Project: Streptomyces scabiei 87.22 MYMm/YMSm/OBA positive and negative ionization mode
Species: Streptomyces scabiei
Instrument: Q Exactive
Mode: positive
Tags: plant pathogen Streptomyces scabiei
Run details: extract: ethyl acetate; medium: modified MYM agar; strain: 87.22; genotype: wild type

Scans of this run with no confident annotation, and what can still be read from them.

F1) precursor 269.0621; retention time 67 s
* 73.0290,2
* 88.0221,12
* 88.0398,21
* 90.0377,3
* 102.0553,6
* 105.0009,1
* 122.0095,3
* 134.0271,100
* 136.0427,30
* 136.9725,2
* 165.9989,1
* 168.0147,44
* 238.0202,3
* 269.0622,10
[M+H]+ of C8H16N2O4S2; best candidate, uncertain: CNC(CSSCC(NC)C(=O)O)C(=O)O. Likely class: Carboxylic acids and derivatives. (p = 0.64).
Annotated peaks: 88.0221 C3H6NS+ | 88.0398 C3H6NO2+ | 102.0553 C4H8NO2+ | 134.0271 C4H8NO2S+ | 136.0427 C4H10NO2S+ | 168.0147 C4H10NO2S2+ | 269.0622 C8H17N2O4S2+ precursor
Chance of each structure for C8H16N2O4S2 [M+H]+: CNC(CSSCC(NC)C(=O)O)C(=O)O 0.64 | something else 0.36

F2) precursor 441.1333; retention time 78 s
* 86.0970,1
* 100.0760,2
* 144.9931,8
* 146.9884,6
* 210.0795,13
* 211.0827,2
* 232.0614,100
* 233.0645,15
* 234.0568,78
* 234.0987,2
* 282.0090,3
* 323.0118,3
Ion formula probably C14H30N2NaO8S2+. Likely class: Oxazinanes. (p = 0.86).
Annotated peaks: 144.9931 C3H6NaO3S+ | 210.0795 C7H16NO4S+

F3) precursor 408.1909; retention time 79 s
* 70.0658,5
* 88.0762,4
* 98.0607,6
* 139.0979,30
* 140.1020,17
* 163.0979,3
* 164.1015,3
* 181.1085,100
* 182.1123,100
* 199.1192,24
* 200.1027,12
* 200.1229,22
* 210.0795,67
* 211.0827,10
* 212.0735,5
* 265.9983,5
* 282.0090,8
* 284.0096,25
By mass alone: 139.0979 C6H11N4+. Tentative formulas, best first: C15H30N5O6S+ (72% of fragment height). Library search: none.

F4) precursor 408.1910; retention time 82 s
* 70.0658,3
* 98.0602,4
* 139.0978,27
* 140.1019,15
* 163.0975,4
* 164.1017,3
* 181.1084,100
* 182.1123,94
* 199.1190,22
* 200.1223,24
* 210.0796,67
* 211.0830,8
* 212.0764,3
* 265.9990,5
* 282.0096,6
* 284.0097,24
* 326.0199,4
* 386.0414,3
By mass alone: 139.0978 C6H11N4+. Tentative formulas, best first: C15H30N5O6S+ (65% of fragment height). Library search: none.

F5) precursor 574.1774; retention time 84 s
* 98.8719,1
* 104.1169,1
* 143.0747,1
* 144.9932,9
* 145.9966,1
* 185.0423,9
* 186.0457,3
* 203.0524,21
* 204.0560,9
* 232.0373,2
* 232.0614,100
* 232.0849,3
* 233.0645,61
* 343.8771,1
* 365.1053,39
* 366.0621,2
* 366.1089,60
Tentative formulas, best first: C32H27F3N3O2S+ (95% of fragment height). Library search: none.

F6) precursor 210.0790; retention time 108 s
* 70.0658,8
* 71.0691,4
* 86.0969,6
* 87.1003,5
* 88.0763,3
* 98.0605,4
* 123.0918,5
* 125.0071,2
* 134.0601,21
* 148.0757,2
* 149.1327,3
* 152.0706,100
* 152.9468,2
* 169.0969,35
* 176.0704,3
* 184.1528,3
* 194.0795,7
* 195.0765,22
By mass alone: 86.0969 C5H12N+. Formula: undetermined. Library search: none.

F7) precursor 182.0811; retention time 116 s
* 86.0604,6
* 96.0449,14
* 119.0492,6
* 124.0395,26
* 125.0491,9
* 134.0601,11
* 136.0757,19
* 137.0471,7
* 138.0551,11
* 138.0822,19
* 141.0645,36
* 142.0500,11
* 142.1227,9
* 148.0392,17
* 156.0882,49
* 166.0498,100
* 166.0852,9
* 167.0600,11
C9H12NO3+; most likely C9H11NO3 as [M+H]+. No structure assigned. (p = 0.78).
Annotated peaks: 86.0604 C4H8NO+ (C5H4O2 lost) | 96.0449 C5H6NO+ (C4H6O2 lost) | 119.0492 C8H7O+ (CH5NO2 lost) | 124.0395 C6H6NO2+ (C3H6O lost) | 134.0601 C8H8NO+ (CH4O2 lost) | 136.0757 C8H10NO+ (CH2O2 lost) | 138.0551 C7H8NO2+ (C2H4O lost) | 142.0500 C6H8NO3+ (C3H4 lost) | 148.0392 C8H6NO2+ (CH6O lost) | 166.0498 C8H8NO3+ (CH4 lost)

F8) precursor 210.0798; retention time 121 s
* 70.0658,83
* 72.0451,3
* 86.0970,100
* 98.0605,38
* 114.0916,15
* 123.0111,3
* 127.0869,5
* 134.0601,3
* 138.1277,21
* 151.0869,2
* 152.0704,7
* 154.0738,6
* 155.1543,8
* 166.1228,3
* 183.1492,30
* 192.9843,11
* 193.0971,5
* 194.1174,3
Ion formula probably C7H16NO4S+. (p = 0.53).
Annotated peaks: 70.0658 C4H8N+ | 86.0970 C5H12N+ | 98.0605 C5H8NO+ | 114.0916 C6H12NO+ (CH4O3S lost)
Chance of each structure for C7H15NO4S [M+H]+: 3[N-Morpholino]propane sulfonic acid, O=S(=O)(O)CCCN1CCOCC1 0.36 | something else 0.64

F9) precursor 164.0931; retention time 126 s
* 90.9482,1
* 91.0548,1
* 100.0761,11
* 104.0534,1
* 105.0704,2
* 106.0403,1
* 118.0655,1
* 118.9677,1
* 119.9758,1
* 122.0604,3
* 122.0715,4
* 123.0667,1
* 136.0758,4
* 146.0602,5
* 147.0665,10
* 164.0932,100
C7H10N5+; most likely C7H9N5 as [M+H]+. No structure assigned.

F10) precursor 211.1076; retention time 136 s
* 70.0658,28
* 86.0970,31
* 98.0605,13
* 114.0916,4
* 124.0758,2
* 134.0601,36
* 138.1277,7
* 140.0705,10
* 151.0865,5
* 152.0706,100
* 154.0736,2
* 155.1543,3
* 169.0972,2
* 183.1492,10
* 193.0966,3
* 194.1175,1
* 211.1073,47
[M+H]+ of C10H14N2O3; best candidate, uncertain: CC(=O)NCc1c(CO)cnc(C)c1O. (p = 0.61).
Annotated peaks: 70.0658 C4H8N+ | 86.0970 C5H12N+ | 98.0605 C5H8NO+ | 134.0601 C8H8NO+ (C2H7NO2 lost) | 140.0705 C7H10NO2+ (C3H5NO lost) | 151.0865 C8H11N2O+ (C2H4O2 lost) | 152.0706 C8H10NO2+ (C2H5NO lost) | 211.1073 C10H15N2O3+ precursor
Chance of each structure for C10H14N2O3 [M+H]+: CC(=O)NCc1c(CO)cnc(C)c1O 0.61 | CC(=O)NCc1c(C)cc(C)n(O)c1=O 0.04 | something else 0.35

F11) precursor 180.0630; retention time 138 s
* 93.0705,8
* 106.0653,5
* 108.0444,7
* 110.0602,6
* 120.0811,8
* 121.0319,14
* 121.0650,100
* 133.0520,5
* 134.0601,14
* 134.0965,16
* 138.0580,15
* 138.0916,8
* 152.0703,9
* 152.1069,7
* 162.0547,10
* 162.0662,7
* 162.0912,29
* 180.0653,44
The ion is C7H11NNaO3+. Another ion of the same compound would help confirm this.

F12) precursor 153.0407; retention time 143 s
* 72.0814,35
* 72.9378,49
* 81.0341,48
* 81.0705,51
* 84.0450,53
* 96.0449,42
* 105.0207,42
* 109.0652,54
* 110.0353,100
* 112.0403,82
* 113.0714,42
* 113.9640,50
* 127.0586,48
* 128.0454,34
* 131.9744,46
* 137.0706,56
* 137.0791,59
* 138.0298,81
C5H5N4O2+; most likely C5H4N4O2 as [M+H]+. No structure assigned. Much of the strong signal is not assigned to this ion.

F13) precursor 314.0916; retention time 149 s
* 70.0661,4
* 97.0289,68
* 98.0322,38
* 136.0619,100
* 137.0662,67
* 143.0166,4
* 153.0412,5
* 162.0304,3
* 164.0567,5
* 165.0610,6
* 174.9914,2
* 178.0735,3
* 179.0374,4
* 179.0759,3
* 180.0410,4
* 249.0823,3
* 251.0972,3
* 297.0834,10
[M+H]+ of C11H15N5O4S; probably 5'-Deoxy-5'-(methylsulfinyl)adenosine, C[S+]([O-])CC1OC(n2cnc3c(N)ncnc32)C(O)C1O or a near isomer. Likely class: 5'-deoxyribonucleosides. (p = 0.72).
Annotated peaks: 70.0661 C4H8N+ | 97.0289 C5H5O2+ | 136.0619 C5H6N5+ | 143.0166 C6H7O2S+ | 153.0412 C5H5N4O2+ | 164.0567 C6H6N5O+
Chance of each structure for C11H15N5O4S [M+H]+: 5'-Deoxy-5'-(methylsulfinyl)adenosine, C[S+]([O-])CC1OC(n2cnc3c(N)ncnc32)C(O)C1O 0.36 | something else 0.64

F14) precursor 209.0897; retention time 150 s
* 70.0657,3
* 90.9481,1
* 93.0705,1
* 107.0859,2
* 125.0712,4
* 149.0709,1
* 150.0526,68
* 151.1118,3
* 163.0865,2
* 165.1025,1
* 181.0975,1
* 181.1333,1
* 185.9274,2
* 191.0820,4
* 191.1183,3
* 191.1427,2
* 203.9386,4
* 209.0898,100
C8H14N2NaO3+; most likely C8H14N2O3 as [M+Na]+. No structure assigned. (p = 0.86).
Annotated peaks: 70.0657 C4H8N+ | 125.0712 C6H9N2O+ (C2H5NaO2 lost) | 150.0526 C6H9NNaO2+ (C2H5NO lost) | 209.0898 C8H14N2NaO3+ precursor
Chance of each structure for C8H14N2O3 [M+Na]+: 1-(3-amino-3-oxopropyl)pyrrolidine-2-carboxylic acid, NC(=O)CCN1CCCC1C(=O)O 0.45 | 4-[(4-amino-4-oxobutan-2-yl)amino]but-2-enoic acid, CC(CC(N)=O)NCC=CC(=O)O 0.05 | something else 0.50

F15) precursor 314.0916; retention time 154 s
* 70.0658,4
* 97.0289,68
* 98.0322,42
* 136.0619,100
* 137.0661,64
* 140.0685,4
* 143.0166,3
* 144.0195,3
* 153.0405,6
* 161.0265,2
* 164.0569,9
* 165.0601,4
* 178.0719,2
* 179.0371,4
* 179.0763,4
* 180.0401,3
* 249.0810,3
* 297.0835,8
[M+H]+ of C11H15N5O4S; probably 5'-Deoxy-5'-(methylsulfinyl)adenosine, C[S+]([O-])CC1OC(n2cnc3c(N)ncnc32)C(O)C1O or a near isomer. Likely class: 5'-deoxyribonucleosides. (p = 0.72).
Annotated peaks: 97.0289 C5H5O2+ | 136.0619 C5H6N5+ | 153.0405 C5H5N4O2+ | 164.0569 C6H6N5O+
Chance of each structure for C11H15N5O4S [M+H]+: 5'-Deoxy-5'-(methylsulfinyl)adenosine, C[S+]([O-])CC1OC(n2cnc3c(N)ncnc32)C(O)C1O 0.36 | something else 0.64

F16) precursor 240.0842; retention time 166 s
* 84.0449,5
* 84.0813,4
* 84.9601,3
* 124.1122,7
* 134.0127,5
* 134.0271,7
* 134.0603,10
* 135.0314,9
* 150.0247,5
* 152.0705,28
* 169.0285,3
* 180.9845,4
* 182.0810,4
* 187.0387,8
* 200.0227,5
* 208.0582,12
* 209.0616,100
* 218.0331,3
Mass differences fit CH4O to 208.0582. Formula: undetermined. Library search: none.

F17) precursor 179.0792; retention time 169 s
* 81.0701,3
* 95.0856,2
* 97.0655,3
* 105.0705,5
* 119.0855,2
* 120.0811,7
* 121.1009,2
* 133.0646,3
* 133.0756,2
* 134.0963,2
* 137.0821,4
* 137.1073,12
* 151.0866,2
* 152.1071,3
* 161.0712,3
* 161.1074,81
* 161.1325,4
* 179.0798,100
Formula: undetermined. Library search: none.

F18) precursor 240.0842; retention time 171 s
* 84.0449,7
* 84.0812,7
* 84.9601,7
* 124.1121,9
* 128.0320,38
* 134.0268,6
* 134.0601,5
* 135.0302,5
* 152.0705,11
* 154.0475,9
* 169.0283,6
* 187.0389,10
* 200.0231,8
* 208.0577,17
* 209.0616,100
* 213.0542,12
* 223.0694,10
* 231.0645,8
Mass differences fit CH4O to 208.0577. By mass alone: 84.0812 C5H10N+, 84.0449 C4H6NO+. Formula: undetermined. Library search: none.

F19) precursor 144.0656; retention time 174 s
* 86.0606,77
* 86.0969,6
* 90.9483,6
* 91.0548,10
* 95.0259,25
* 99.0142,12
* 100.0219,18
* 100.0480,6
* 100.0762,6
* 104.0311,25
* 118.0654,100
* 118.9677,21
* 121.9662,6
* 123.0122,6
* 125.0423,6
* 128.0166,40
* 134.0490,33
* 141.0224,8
Ion formula probably C6H10NO3+. Much of the strong signal is not assigned to this ion.

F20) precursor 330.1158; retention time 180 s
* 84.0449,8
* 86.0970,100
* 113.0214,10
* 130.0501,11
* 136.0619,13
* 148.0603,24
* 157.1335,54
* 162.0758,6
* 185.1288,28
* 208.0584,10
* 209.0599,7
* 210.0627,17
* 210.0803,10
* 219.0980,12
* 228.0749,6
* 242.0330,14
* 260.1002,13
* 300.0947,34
The ion is C12H21NNaO8+. This scan alone may not settle the call.

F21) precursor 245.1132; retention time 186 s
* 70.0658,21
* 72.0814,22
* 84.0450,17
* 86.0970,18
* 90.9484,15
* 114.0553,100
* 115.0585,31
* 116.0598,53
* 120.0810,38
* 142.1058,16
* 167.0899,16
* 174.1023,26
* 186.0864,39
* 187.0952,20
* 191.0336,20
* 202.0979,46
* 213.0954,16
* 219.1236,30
Ion formula probably C10H17N2O5+. Another ion of the same compound would help confirm this. Much of the strong signal is not assigned to this ion.

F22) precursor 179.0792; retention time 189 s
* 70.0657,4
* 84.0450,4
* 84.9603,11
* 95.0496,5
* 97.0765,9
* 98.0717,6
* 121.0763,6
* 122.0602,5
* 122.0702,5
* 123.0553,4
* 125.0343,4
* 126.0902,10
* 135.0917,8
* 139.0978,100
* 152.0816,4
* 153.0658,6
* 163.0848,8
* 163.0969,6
By mass alone: 98.0717 C4H8N3+, 97.0765 C5H9N2+. Formula: undetermined. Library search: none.

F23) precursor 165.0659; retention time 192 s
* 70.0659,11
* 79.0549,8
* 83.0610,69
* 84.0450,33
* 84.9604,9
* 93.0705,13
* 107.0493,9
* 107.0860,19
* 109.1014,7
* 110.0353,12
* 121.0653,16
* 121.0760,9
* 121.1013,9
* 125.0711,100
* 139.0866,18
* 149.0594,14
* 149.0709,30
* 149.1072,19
Ion formula probably C8H9N2O2+. (p = 0.79).
Annotated peaks: 79.0549 C6H7+ (C2H2N2O2 lost) | 83.0610 C4H7N2+ (C4H2O2 lost) | 84.0450 C4H6NO+ (C4H3NO lost) | 93.0705 C7H9+ (CN2O2 lost) | 107.0493 C7H7O+ (CH2N2O lost) | 121.0760 C7H9N2+ (CO2 lost)

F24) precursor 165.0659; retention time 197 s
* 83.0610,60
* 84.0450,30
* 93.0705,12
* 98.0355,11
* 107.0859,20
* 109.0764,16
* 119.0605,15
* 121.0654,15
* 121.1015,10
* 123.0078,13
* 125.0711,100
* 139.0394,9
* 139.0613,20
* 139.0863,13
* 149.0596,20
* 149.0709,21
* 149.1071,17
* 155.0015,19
Ion formula probably C8H9N2O2+. (p = 0.79).
Annotated peaks: 83.0610 C4H7N2+ (C4H2O2 lost) | 84.0450 C4H6NO+ (C4H3NO lost) | 93.0705 C7H9+ (CN2O2 lost) | 109.0764 C6H9N2+ (C2O2 lost) | 119.0605 C7H7N2+ (CH2O2 lost)

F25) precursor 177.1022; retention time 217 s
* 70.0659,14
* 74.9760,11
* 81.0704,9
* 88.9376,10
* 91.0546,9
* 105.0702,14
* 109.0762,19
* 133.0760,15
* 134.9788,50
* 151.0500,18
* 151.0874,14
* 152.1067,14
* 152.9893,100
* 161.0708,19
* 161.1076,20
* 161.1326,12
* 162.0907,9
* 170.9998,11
Ion formula probably C10H13N2O+. Another ion of the same compound would help confirm this. Much of the strong signal is not assigned to this ion.
